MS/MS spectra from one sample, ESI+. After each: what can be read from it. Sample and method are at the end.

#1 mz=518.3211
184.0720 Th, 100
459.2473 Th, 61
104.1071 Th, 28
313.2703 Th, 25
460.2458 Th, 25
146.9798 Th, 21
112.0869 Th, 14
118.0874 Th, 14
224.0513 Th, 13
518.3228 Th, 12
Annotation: Ion formula probably C24H50NNaO7P+. Eluted at 6.8 min.
Fragment ions: m/z 518.3228 C24H50NNaO7P+ (precursor) | m/z 460.2458 C20H40NNaO7P+ | m/z 459.2473 C21H41NaO7P+ | m/z 104.1071 C5H14NO+

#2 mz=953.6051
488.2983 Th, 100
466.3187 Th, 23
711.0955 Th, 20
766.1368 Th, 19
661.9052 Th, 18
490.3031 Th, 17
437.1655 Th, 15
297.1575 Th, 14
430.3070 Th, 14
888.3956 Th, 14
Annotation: Ion formula probably C52H86N2NaO12+. A better scan would help confirm this. Eluted at 5.0 min.

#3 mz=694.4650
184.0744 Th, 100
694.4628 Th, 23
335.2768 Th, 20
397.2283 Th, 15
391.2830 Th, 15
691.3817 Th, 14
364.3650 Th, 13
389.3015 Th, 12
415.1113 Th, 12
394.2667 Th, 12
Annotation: Tentatively the lipid PS 29:0 (C35H68NO10P, [M+H]+). Eluted at 8.1 min.
Fragment ions: m/z 694.4628 C35H69NO10P+ (precursor) | m/z 335.2768 C18H39O5+

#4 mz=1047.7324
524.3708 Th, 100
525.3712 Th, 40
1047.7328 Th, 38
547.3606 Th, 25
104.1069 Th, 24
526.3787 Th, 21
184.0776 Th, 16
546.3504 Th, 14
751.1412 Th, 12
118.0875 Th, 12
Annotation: Ion formula probably C52H109N2O14P2+. This ion alone may not settle the call. Much of the strong signal is not assigned to this ion. Eluted at 7.5 min.

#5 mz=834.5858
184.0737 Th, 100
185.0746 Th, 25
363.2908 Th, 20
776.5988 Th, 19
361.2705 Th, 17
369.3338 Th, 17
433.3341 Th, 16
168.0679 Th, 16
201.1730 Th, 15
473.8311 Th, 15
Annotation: Ion formula probably C44H85NO11P+. Eluted at 8.0 min.
Fragment ions: m/z 369.3338 C23H45O3+ | m/z 363.2908 C23H39O3+ | m/z 361.2705 C23H37O3+ | m/z 184.0737 C5H15NO4P+

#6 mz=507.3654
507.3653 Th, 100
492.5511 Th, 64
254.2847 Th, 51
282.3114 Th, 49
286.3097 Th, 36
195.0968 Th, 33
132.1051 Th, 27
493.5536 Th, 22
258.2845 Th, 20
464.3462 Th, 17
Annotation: Not annotated. Eluted at 9.8 min.

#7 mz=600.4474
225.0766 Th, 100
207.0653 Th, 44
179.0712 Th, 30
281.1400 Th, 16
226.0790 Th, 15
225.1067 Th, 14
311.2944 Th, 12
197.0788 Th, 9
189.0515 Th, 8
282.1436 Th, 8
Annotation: Likely formula C33H58O8 ([M+NH4]+, ion C33H62NO8+). Eluted at 10.4 min.
Fragment ions: m/z 311.2944 C20H39O2+ | m/z 225.0766 C11H13O5+ | m/z 207.0653 C11H11O4+ | m/z 179.0712 C10H11O3+

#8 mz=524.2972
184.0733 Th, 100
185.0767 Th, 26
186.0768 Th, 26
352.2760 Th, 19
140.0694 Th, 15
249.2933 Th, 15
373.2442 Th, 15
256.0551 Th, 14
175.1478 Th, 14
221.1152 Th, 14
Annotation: Ion formula probably C24H47NO9P+. Eluted at 6.7 min.

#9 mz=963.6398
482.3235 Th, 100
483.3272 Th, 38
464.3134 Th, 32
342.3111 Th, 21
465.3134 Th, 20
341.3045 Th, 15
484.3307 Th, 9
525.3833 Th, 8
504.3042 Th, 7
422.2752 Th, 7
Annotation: Ion formula probably C46H97N2O14P2+. A better scan would help confirm this. Eluted at 7.4 min.
Fragment ions: m/z 341.3045 C21H41O3+

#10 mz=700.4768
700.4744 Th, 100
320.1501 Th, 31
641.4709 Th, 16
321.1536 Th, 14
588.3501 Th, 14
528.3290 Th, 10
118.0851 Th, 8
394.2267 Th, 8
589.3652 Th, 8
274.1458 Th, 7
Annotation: Small ions: 118.0851 C5H12NO2+. Eluted at 10.6 min.

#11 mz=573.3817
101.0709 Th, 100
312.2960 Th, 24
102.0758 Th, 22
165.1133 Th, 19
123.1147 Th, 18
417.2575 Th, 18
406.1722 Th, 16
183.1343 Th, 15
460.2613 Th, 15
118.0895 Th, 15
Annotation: Small ions: 101.0709 C4H9N2O+. Eluted at 9.9 min.

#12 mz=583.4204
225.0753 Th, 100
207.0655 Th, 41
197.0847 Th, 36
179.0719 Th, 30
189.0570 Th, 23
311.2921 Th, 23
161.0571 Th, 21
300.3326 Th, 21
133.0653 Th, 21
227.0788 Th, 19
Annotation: Ion formula probably C33H59O8+. This ion alone may not settle the call. Much of the strong signal is not assigned to this ion. Eluted at 10.4 min.

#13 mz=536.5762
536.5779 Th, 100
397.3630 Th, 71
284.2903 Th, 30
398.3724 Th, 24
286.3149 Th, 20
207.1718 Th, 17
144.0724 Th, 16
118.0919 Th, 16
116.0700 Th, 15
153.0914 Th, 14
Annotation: Small ions: 116.0700 C5H10NO2+. Eluted at 8.8 min.

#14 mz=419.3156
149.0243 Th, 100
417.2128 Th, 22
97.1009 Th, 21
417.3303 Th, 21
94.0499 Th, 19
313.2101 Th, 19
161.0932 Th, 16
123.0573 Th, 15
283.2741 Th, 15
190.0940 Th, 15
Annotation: Ion formula probably C26H43O4+. Much of the strong signal is not assigned to this ion. Eluted at 10.4 min.

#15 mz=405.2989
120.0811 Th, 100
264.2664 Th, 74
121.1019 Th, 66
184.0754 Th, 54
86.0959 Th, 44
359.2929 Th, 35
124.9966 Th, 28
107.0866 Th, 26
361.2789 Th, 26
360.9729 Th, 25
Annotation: Mass differences fit CH2O2 to 359.2929. Small ions: 121.1019 C9H13+, 120.0811 C8H10N+, 107.0866 C8H11+, 86.0959 C5H12N+. Ranked ion formulas (unconfirmed): C20H41N2O6+ (score 0.12, explains 65%). Eluted at 8.9 min.

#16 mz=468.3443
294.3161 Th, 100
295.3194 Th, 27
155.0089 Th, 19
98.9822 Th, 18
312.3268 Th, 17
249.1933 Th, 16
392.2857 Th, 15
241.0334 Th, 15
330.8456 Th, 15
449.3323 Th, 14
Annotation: Ion formula probably C23H51NO6P+. Eluted at 7.6 min.

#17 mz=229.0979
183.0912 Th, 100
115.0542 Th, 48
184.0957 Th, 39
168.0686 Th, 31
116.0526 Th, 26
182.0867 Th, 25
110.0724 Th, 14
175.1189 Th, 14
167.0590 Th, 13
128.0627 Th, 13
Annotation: Likely formula C13H12N2O2 ([M+H]+, ion C13H13N2O2+). Eluted at 3.2 min.
Fragment ions: m/z 183.0912 C12H11N2+ | m/z 168.0686 C11H8N2+• | m/z 167.0590 C11H7N2+ | m/z 128.0627 C10H8+• | m/z 115.0542 C9H7+

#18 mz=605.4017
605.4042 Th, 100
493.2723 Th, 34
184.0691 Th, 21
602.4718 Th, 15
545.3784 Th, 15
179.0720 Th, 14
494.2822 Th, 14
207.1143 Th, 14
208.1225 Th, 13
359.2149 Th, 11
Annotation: Ion formula probably C33H58NaO8+. This ion alone may not settle the call. Eluted at 10.4 min.

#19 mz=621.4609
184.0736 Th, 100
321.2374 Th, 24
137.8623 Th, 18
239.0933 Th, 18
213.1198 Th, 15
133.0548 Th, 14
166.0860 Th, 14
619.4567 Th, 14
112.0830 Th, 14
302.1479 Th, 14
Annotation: No confident match or formula. Eluted at 9.2 min.

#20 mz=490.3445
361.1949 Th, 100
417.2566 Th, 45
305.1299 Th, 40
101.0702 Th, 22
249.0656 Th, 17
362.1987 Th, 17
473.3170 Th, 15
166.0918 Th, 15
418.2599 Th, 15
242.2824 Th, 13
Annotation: Ion formula probably C31H44N3O2+. A better scan would help confirm this. Eluted at 9.9 min.

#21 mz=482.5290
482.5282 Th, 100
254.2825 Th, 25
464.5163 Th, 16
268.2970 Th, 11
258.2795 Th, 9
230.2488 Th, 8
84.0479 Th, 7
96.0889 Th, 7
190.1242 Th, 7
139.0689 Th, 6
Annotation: Mass differences fit H2O to 464.5163. Eluted at 8.9 min.

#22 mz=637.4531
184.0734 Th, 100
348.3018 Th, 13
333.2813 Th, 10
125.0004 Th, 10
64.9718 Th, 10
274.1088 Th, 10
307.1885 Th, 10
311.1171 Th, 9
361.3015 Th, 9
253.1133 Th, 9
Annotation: Tentatively the lipid PC 24:1 (C32H62NO8P, [M+NH4]+). Eluted at 8.9 min.
Fragment ions: m/z 307.1885 C18H27O4+ | m/z 274.1088 C15H16NO4+ | m/z 184.0734 C5H15NO4P+ | m/z 125.0004 C2H6O4P+

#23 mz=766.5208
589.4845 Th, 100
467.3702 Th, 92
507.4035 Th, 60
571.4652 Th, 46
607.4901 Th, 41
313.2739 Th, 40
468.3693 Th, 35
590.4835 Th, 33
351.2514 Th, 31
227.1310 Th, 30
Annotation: Mass differences fit C6H8O6 to 590.4835. Eluted at 7.9 min.

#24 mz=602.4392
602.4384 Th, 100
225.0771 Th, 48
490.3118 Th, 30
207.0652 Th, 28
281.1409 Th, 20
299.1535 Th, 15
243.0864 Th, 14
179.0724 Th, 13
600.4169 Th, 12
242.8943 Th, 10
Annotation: Not annotated. Eluted at 10.5 min.

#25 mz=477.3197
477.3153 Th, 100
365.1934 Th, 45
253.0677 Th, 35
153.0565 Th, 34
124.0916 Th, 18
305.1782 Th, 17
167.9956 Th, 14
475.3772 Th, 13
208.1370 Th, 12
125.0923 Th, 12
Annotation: Ion formula probably C26H46NaO6+. A better scan would help confirm this. Eluted at 9.7 min.

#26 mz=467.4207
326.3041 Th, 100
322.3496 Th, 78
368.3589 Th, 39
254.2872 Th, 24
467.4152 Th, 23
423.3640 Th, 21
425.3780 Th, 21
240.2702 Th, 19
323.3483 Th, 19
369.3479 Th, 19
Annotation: Unassigned. Eluted at 10.4 min.

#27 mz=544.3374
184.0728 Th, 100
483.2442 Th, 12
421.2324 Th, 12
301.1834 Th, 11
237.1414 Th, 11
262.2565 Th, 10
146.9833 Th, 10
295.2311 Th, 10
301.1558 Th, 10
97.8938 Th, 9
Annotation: Likely formula C28H50NO7P ([M+H]+, ion C28H51NO7P+). A better scan would help confirm this. Eluted at 6.5 min.
Fragment ions: m/z 421.2324 C20H38O7P+ | m/z 301.1558 C15H26O4P+ | m/z 295.2311 C21H29N+• | m/z 184.0728 C5H15NO4P+ | m/z 146.9833 C4H4O4P+

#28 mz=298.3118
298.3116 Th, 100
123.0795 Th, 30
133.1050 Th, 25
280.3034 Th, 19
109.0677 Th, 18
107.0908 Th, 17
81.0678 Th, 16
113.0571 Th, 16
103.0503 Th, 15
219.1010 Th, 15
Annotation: Ion formula probably C19H40NO+. Much of the strong signal is not assigned to this ion. Eluted at 9.8 min.

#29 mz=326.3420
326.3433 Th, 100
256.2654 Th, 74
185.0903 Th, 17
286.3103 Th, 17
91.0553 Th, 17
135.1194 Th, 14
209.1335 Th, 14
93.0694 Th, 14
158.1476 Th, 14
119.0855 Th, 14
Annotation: Ion formula probably C21H44NO+. Much of the strong signal is not assigned to this ion. Eluted at 9.7 min.

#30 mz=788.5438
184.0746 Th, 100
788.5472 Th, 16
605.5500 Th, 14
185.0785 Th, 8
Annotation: Tentatively the lipid PC 34:3;O2 (C42H78NO10P, [M+H]+). Eluted at 9.3 min.
Fragment ions: m/z 788.5472 C42H79NO10P+ (precursor) | m/z 605.5500 C39H73O4+ | m/z 184.0746 C12H10NO+

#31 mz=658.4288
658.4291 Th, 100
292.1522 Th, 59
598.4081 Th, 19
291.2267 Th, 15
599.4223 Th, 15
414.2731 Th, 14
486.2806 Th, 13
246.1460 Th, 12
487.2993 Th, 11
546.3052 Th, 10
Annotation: Mass differences fit C2H4O2 to 598.4081. Eluted at 9.9 min.

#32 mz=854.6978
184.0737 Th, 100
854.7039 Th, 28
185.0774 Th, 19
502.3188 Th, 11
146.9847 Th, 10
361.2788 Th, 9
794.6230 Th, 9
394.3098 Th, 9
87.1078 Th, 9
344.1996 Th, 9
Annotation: Tentatively the lipid PC O-42:3 (C50H96NO7P, [M+H]+). A better scan would help confirm this. Eluted at 7.9 min.
Fragment ions: m/z 854.7039 C50H97NO7P+ (precursor) | m/z 184.0737 C5H15NO4P+ | m/z 146.9847 C4H4O4P+

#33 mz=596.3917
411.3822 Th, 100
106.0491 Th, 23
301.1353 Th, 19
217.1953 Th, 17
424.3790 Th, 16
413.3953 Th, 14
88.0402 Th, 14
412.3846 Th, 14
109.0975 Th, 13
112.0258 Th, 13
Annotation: Tentatively the lipid PS O-23:0 (C29H58NO9P, [M+H]+). Eluted at 9.5 min.
Fragment ions: m/z 424.3790 C26H50NO3+ | m/z 413.3953 C26H53O3+ | m/z 411.3822 C26H51O3+ | m/z 217.1953 C16H25+ | m/z 106.0491 C3H8NO3+ | m/z 88.0402 C3H6NO2+

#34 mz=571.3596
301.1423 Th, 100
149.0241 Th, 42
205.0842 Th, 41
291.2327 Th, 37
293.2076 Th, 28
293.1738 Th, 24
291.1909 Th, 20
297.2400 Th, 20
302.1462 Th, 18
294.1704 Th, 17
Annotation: Unassigned. Eluted at 7.5 min.

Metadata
Acquired on: maXis
Run type: medium control
Dataset: Bicarbonate and Pseudomonas 3D
